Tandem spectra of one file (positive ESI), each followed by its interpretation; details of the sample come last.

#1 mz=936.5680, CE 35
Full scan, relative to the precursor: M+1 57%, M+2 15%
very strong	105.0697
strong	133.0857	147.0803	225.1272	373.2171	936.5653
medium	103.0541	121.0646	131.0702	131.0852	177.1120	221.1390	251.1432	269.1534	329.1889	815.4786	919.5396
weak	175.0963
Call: Precursor loses NH3 to 919.5396. Fragments with one fitting formula: 131.0852 C10H11+, 131.0702 C6H11O3+, 121.0646 C8H9O+, 105.0697 C8H9+, 103.0541 C8H7+. It comes off at 114 s.

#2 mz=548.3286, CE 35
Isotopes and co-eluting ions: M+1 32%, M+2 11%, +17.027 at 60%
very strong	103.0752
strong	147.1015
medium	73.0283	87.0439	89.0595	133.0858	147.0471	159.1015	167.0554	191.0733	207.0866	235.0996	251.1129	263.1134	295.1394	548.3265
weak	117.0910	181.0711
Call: Ion formula probably C23H50NO13+. This spectrum alone may not be enough to confirm it. It comes off at 110 s.
Peaks:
  m/z 73.0283 C3H5O2+
  m/z 87.0439 C4H7O2+
  m/z 89.0595 C4H9O2+
  m/z 103.0752 C5H11O2+
  m/z 117.0910 C6H13O2+
  m/z 147.1015 C7H15O3+
  m/z 159.1015 C8H15O3+
  m/z 167.0554 C5H11O6+
  m/z 181.0711 C6H13O6+
  m/z 207.0866 C8H15O6+
  m/z 251.1129 C10H19O7+
  m/z 263.1134 C11H19O7+
  m/z 295.1394 C12H23O8+
  m/z 548.3265 C23H50NO13+ (precursor)

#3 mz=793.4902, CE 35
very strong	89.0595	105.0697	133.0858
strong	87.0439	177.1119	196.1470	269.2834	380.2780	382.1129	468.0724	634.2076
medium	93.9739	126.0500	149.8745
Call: Fragments with one fitting formula: 105.0697 C8H9+, 89.0595 C4H9O2+, 87.0439 C4H7O2+. Often a marker: 89.0595 (polyethylene glycol unit); isomers are possible. It comes off at 109 s.

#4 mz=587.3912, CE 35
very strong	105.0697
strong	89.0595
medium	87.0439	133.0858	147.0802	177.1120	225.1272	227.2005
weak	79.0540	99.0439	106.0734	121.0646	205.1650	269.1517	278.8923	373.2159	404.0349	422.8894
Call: Fragments with one fitting formula: 105.0697 C8H9+, 89.0595 C4H9O2+, 87.0439 C4H7O2+. Often a marker: 89.0595 (polyethylene glycol unit); isomers are possible. Tentative formulas, best first: C30H55N2O9+ (score 0.15, explains 80%). It comes off at 115 s.

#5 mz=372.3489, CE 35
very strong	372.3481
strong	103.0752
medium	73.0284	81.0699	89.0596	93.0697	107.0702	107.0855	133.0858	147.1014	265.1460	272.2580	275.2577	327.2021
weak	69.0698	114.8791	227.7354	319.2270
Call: Fragments with one fitting formula: 147.1014 C7H15O3+, 107.0855 C8H11+, 107.0702 C4H11O3+, 103.0752 C5H11O2+, 93.0697 C7H9+, 89.0596 C4H9O2+, 81.0699 C6H9+, 73.0284 C3H5O2+, 69.0698 C5H9+. Often a marker: 89.0596 (polyethylene glycol unit); isomers are possible. The spectrum may be mixed. It comes off at 116 s.

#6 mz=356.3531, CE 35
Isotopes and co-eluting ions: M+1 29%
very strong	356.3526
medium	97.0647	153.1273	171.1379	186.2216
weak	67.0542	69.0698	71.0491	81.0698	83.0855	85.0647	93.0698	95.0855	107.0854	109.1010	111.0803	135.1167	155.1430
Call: Ion formula probably C22H46NO2+. This ion alone may not settle the call. It comes off at 114 s.
Peaks:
  m/z 67.0542 C5H7+
  m/z 69.0698 C5H9+
  m/z 71.0491 C4H7O+
  m/z 81.0698 C6H9+
  m/z 83.0855 C6H11+
  m/z 85.0647 C5H9O+
  m/z 93.0698 C7H9+
  m/z 95.0855 C7H11+
  m/z 97.0647 C6H9O+
  m/z 107.0854 C8H11+
  m/z 109.1010 C8H13+
  m/z 111.0803 C7H11O+
  m/z 135.1167 C10H15+
  m/z 153.1273 C10H17O+
  m/z 155.1430 C10H19O+
  m/z 171.1379 C10H19O2+
  m/z 186.2216 C12H28N+
  m/z 356.3526 C22H46NO2+ (precursor)

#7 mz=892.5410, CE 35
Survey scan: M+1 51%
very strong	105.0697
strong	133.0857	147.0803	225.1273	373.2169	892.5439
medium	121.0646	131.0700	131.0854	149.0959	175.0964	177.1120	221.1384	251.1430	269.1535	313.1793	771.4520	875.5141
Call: Ion formula probably C48H78NO14+. It comes off at 115 s.
Ranked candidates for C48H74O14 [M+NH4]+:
  CC(c1ccccc1)c1ccc(OCCOCCOCCOCCOCCOCCOCCOCCOCCOCCOCCOCCOCCO)c(C(C)c2ccccc2)c1, p=23%
  something else, p=77%
Peaks:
  m/z 105.0697 C8H9+
  m/z 121.0646 C8H9O+
  m/z 131.0700 C6H11O3+
  m/z 131.0854 C10H11+
  m/z 147.0803 C10H11O+
  m/z 149.0959 C10H13O+
  m/z 175.0964 C8H15O4+
  m/z 225.1273 C16H17O+
  m/z 251.1430 C18H19O+
  m/z 269.1535 C18H21O2+
  m/z 313.1793 C20H25O3+
  m/z 373.2169 C26H29O2+
  m/z 771.4520 C40H67O14+
  m/z 875.5141 C48H75O14+ loss of NH3
  m/z 892.5439 C48H78NO14+ (precursor)

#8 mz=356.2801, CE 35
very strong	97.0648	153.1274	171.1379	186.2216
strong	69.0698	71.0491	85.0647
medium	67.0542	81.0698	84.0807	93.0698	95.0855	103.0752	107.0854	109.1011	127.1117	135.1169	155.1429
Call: Ion formula probably C20H38NO4+. This scan alone may not settle the call. The spectrum may be mixed. It comes off at 117 s.
Peaks:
  m/z 67.0542 C5H7+
  m/z 69.0698 C5H9+
  m/z 71.0491 C4H7O+
  m/z 81.0698 C6H9+
  m/z 84.0807 C5H10N+
  m/z 85.0647 C5H9O+
  m/z 93.0698 C7H9+
  m/z 95.0855 C7H11+
  m/z 97.0648 C6H9O+
  m/z 103.0752 C5H11O2+
  m/z 107.0854 C8H11+
  m/z 109.1011 C8H13+
  m/z 127.1117 C8H15O+
  m/z 135.1169 C10H15+
  m/z 153.1274 C10H17O+
  m/z 155.1429 C10H19O+
  m/z 171.1379 C10H19O2+
  m/z 186.2216 C12H28N+

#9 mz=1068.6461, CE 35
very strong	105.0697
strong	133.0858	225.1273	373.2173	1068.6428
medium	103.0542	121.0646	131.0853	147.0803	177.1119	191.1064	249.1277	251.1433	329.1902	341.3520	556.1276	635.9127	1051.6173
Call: Precursor loses NH3 to 1051.6173. Fragments with one fitting formula: 131.0853 C10H11+, 121.0646 C8H9O+, 105.0697 C8H9+, 103.0542 C8H7+. It comes off at 110 s.

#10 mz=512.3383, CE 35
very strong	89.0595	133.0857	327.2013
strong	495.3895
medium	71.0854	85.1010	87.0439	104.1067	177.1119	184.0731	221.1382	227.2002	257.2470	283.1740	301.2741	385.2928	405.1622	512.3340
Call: Fragments with one fitting formula: 104.1067 C5H14NO+, 89.0595 C4H9O2+, 87.0439 C4H7O2+, 85.1010 C6H13+, 71.0854 C5H11+. Often a marker: 89.0595 (polyethylene glycol unit); isomers are possible. The spectrum may be mixed. It comes off at 118 s.

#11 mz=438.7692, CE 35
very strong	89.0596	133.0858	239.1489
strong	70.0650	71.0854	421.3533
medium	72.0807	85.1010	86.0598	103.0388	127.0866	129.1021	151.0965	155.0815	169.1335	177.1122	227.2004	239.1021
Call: Fragments with one fitting formula: 169.1335 C9H17N2O+, 155.0815 C7H11N2O2+, 129.1021 C6H13N2O+, 127.0866 C6H11N2O+, 103.0388 C4H7O3+, 89.0596 C4H9O2+, 86.0598 C4H8NO+, 85.1010 C6H13+, 72.0807 C4H10N+, 71.0854 C5H11+, 70.0650 C4H8N+. Often a marker: 89.0596 (polyethylene glycol unit), 70.0650 (proline immonium); isomers are possible. It comes off at 109 s.

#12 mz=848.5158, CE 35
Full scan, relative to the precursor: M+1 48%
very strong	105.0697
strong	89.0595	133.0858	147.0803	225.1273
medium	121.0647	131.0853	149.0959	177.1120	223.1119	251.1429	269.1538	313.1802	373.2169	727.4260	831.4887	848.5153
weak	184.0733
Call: Ion formula probably C46H74NO13+. It comes off at 116 s.
Peaks:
  m/z 105.0697 C8H9+
  m/z 121.0647 C8H9O+
  m/z 131.0853 C10H11+
  m/z 147.0803 C10H11O+
  m/z 149.0959 C10H13O+
  m/z 223.1119 C16H15O+
  m/z 225.1273 C16H17O+
  m/z 251.1429 C18H19O+
  m/z 269.1538 C18H21O2+
  m/z 313.1802 C20H25O3+
  m/z 373.2169 C26H29O2+
  m/z 727.4260 C38H63O13+
  m/z 831.4887 C46H71O13+ loss of NH3
  m/z 848.5153 C46H74NO13+ (precursor)

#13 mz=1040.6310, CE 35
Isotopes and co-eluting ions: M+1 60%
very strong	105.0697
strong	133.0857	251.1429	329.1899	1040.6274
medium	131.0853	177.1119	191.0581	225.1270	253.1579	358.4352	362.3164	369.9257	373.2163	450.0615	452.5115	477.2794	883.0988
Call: Fragments with one fitting formula: 131.0853 C10H11+, 105.0697 C8H9+. It comes off at 118 s.

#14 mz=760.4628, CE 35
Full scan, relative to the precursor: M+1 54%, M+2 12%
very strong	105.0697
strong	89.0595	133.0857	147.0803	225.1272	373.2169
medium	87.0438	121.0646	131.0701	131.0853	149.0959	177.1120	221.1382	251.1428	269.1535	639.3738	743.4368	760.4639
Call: Precursor loses NH3 to 743.4368. Fragments with one fitting formula: 149.0959 C10H13O+, 131.0853 C10H11+, 131.0701 C6H11O3+, 121.0646 C8H9O+, 105.0697 C8H9+, 89.0595 C4H9O2+, 87.0438 C4H7O2+. Often a marker: 89.0595 (polyethylene glycol unit); isomers are possible. It comes off at 117 s.

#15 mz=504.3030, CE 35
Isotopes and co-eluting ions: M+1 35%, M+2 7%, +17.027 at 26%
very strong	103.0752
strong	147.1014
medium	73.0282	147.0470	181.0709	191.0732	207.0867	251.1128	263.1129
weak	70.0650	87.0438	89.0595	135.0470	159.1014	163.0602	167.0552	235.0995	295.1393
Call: Fragments with one fitting formula: 147.1014 C7H15O3+, 103.0752 C5H11O2+, 73.0282 C3H5O2+. It comes off at 109 s.

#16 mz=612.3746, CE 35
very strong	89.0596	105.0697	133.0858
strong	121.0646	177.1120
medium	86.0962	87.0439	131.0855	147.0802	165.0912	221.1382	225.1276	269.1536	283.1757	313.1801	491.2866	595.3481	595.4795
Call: Ion C32H54NO10+, likely [M+NH4]+ of C32H50O10; structure open. The spectrum may be mixed. It comes off at 111 s.
Ranked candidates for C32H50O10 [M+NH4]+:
  CC(c1ccccc1)c1ccc(OCCOCCOCCOCCOCCOCCOCCOCCOCCO)cc1 (in silico), p=9%
  OCCOCCOCCOCCOCCOCCOCCOCCOCCOc1ccccc1CCc1ccccc1 (in silico), p=3%
  something else, p=88%
Peaks:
  m/z 87.0439 C4H7O2+
  m/z 89.0596 C4H9O2+
  m/z 105.0697 C8H9+
  m/z 121.0646 C8H9O+
  m/z 131.0855 C10H11+
  m/z 147.0802 C10H11O+
  m/z 165.0912 C10H13O2+
  m/z 177.1120 C8H17O4+
  m/z 221.1382 C10H21O5+
  m/z 225.1276 C16H17O+
  m/z 269.1536 C18H21O2+
  m/z 283.1757 C12H27O7+
  m/z 313.1801 C20H25O3+
  m/z 595.3481 C32H51O10+ loss of NH3

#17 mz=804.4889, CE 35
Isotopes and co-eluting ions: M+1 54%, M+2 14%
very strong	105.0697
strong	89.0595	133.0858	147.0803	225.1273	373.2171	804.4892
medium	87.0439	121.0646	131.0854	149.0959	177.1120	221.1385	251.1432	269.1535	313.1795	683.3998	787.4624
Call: Ion C44H70NO12+, likely [M+NH4]+ of C44H66O12; structure open. It comes off at 117 s.
Peaks:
  m/z 87.0439 C4H7O2+
  m/z 105.0697 C8H9+
  m/z 121.0646 C8H9O+
  m/z 131.0854 C10H11+
  m/z 147.0803 C10H11O+
  m/z 149.0959 C10H13O+
  m/z 225.1273 C16H17O+
  m/z 251.1432 C18H19O+
  m/z 269.1535 C18H21O2+
  m/z 313.1795 C20H25O3+
  m/z 373.2171 C26H29O2+
  m/z 683.3998 C36H59O12+
  m/z 787.4624 C44H67O12+ loss of NH3
  m/z 804.4892 C44H70NO12+ (precursor)

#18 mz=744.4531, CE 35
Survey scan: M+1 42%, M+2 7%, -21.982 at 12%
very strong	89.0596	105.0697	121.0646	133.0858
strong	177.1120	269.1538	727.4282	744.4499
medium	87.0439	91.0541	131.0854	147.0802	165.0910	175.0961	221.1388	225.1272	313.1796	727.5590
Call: Ion C38H66NO13+, likely [M+NH4]+ of C38H62O13; structure open. It comes off at 108 s.
Peaks:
  m/z 87.0439 C4H7O2+
  m/z 89.0596 C4H9O2+
  m/z 91.0541 C7H7+
  m/z 105.0697 C8H9+
  m/z 121.0646 C8H9O+
  m/z 131.0854 C10H11+
  m/z 147.0802 C10H11O+
  m/z 165.0910 C10H13O2+
  m/z 175.0961 C8H15O4+
  m/z 177.1120 C8H17O4+
  m/z 221.1388 C10H21O5+
  m/z 225.1272 C16H17O+
  m/z 269.1538 C18H21O2+
  m/z 313.1796 C20H25O3+
  m/z 727.4282 C38H63O13+ loss of NH3
  m/z 744.4499 C38H66NO13+ (precursor)

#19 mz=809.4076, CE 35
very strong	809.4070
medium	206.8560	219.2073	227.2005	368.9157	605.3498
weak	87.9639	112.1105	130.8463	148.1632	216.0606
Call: Ion formula probably C40H66KO14+. This ion alone may not settle the call. It comes off at 108 s.

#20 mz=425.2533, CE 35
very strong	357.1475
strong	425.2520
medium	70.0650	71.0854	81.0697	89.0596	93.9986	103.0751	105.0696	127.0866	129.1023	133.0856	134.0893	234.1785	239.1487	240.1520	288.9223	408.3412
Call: Fragments with one fitting formula: 129.1023 C6H13N2O+, 127.0866 C6H11N2O+, 105.0696 C8H9+, 103.0751 C5H11O2+, 89.0596 C4H9O2+, 81.0697 C6H9+, 71.0854 C5H11+, 70.0650 C4H8N+. Often a marker: 89.0596 (polyethylene glycol unit), 70.0650 (proline immonium); isomers are possible. The spectrum may be mixed. It comes off at 112 s.

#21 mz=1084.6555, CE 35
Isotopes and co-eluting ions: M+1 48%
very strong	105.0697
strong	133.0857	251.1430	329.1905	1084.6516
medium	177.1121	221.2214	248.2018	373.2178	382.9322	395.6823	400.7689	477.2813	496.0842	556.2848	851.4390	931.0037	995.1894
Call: Fragments with one fitting formula: 105.0697 C8H9+. It comes off at 117 s.

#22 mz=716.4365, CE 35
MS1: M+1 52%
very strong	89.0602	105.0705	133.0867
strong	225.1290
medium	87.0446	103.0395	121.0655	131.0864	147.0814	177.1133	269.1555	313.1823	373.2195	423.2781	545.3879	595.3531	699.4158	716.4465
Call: Fragments with one fitting formula: 105.0705 C8H9+, 103.0395 C4H7O3+, 89.0602 C4H9O2+, 87.0446 C4H7O2+. Often a marker: 89.0602 (polyethylene glycol unit); isomers are possible. It comes off at 117 s.

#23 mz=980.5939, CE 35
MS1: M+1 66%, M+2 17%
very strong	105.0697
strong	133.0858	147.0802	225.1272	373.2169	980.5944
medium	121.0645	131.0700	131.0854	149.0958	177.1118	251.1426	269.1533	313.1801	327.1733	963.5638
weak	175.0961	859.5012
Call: Ion formula probably C47H91KNO17+. This ion alone may not settle the call. It comes off at 113 s.
Peaks:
  m/z 105.0697 C8H9+
  m/z 121.0645 C8H9O+
  m/z 131.0700 C6H11O3+
  m/z 131.0854 C10H11+
  m/z 147.0802 C10H11O+
  m/z 149.0958 C10H13O+
  m/z 175.0961 C8H15O4+
  m/z 177.1118 C8H17O4+
  m/z 225.1272 C16H17O+
  m/z 251.1426 C18H19O+
  m/z 269.1533 C18H21O2+
  m/z 313.1801 C20H25O3+
  m/z 327.1733 C24H23O+
  m/z 373.2169 C26H29O2+
  m/z 859.5012 C39H80KO17+
  m/z 963.5638 C47H88KO17+ loss of NH3
  m/z 980.5944 C47H91KNO17+ (precursor)

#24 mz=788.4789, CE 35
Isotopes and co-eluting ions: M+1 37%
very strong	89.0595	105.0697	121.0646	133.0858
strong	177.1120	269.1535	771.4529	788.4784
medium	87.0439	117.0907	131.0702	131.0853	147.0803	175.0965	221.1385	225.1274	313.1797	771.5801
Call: Ion C40H70NO14+, likely [M+NH4]+ of C40H66O14; structure open. It comes off at 108 s.
Peaks:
  m/z 87.0439 C4H7O2+
  m/z 89.0595 C4H9O2+
  m/z 105.0697 C8H9+
  m/z 117.0907 C6H13O2+
  m/z 121.0646 C8H9O+
  m/z 131.0702 C6H11O3+
  m/z 131.0853 C10H11+
  m/z 147.0803 C10H11O+
  m/z 175.0965 C8H15O4+
  m/z 177.1120 C8H17O4+
  m/z 221.1385 C10H21O5+
  m/z 225.1274 C16H17O+
  m/z 269.1535 C18H21O2+
  m/z 313.1797 C20H25O3+
  m/z 771.4529 C40H67O14+ loss of NH3
  m/z 788.4784 C40H70NO14+ (precursor)

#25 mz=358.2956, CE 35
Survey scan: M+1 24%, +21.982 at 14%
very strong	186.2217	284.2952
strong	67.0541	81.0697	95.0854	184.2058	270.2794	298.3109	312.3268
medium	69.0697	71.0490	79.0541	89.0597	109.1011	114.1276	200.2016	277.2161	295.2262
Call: Ion formula probably C20H40NO4+. This scan alone may not settle the call. It comes off at 117 s.
Peaks:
  m/z 67.0541 C5H7+
  m/z 69.0697 C5H9+
  m/z 71.0490 C4H7O+
  m/z 79.0541 C6H7+
  m/z 81.0697 C6H9+
  m/z 95.0854 C7H11+
  m/z 109.1011 C8H13+
  m/z 114.1276 C7H16N+
  m/z 184.2058 C12H26N+
  m/z 186.2217 C12H28N+
  m/z 270.2794 C17H36NO+ loss of C3H4O3
  m/z 277.2161 C18H29O2+ loss of C2H11NO2
  m/z 284.2952 C18H38NO+ loss of C2H2O3
  m/z 295.2262 C18H31O3+ loss of C2H9NO

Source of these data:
Species: Homo sapiens
Instrument: Obitrap ID-X Tribrid
Sample metadata: method: reversed-phase C18, positive ESI, lipidomics; time: 2-10 days (fresh, pre-placement); clinical group: deceased body donor; decomposition stage: Fresh; material: tibial bone
Dataset: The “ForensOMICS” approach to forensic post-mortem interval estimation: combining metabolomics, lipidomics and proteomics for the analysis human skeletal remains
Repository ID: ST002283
